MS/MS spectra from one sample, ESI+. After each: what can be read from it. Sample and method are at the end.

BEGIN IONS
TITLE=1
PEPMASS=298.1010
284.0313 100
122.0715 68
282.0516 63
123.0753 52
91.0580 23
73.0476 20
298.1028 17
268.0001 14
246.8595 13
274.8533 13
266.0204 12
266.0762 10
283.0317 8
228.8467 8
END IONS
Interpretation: Precursor loses CH4O to 266.0762. Small ions: 122.0715 C6H8N3+. Eluted at 191 s.

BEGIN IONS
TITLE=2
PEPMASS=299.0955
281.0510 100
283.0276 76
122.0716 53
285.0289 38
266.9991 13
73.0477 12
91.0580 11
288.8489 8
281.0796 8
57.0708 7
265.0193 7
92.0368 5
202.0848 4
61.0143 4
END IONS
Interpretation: Reads as siloxane background ion. Eluted at 194 s.

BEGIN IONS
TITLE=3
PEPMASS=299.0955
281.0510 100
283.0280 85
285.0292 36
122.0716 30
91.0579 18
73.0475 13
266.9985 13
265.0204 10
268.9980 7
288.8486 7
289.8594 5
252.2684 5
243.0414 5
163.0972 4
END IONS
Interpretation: Reads as siloxane background ion. Eluted at 191 s.

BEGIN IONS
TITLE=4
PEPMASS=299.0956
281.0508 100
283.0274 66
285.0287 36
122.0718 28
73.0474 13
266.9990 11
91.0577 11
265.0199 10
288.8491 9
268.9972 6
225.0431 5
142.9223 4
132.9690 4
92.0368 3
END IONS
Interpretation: Reads as siloxane background ion. Eluted at 192 s.

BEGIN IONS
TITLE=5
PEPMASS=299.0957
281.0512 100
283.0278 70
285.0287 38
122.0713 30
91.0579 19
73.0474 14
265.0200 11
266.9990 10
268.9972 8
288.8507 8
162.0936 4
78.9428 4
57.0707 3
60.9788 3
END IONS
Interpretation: Reads as siloxane background ion. Eluted at 191 s.

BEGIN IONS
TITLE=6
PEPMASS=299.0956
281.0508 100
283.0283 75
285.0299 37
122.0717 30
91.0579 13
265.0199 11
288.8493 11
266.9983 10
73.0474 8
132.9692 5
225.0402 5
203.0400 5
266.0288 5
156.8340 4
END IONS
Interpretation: Reads as siloxane background ion. Eluted at 191 s.

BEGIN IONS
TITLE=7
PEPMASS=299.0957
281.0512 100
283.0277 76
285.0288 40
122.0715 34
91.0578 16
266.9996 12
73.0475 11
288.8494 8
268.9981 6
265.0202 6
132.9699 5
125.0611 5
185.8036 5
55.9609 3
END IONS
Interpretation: Reads as siloxane background ion. Eluted at 193 s.

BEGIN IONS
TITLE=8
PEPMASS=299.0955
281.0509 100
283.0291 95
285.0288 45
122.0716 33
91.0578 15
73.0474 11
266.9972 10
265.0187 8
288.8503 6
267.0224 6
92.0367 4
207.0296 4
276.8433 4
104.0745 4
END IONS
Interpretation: Reads as siloxane background ion. Eluted at 192 s.

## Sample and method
Organism or sample type: Caenorhabditis elegans
Acquired on: Q Exactive HF
Preparation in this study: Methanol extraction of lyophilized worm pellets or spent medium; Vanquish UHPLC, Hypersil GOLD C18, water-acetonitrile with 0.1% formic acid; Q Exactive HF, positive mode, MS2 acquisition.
Method: MS2 acquisition: prm
Genotype: wild type (N2)
Material: worm body (endo-metabolome)
Data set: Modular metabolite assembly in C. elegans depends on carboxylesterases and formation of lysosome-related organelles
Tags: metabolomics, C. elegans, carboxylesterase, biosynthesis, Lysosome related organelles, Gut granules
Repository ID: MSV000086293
